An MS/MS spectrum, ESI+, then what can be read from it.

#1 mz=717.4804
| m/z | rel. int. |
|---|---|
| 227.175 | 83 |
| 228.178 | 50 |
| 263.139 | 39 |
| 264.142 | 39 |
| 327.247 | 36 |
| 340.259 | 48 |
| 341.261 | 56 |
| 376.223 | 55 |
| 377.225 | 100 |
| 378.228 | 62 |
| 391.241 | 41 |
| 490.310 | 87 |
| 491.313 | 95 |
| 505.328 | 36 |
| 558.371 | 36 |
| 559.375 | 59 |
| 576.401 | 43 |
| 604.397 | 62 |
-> Not annotated. It comes off at 331 s.

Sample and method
Source given for the study: soil microbial community
Mass spectrometer: LTQ Orbitrap Velos Pro
Preparation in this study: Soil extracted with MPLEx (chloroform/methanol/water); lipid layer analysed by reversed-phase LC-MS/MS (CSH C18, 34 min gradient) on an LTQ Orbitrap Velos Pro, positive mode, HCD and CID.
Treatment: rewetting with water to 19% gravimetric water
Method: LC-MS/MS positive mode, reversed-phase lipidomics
Time: 10 min after wet-up
Material: arid grassland soil
Study: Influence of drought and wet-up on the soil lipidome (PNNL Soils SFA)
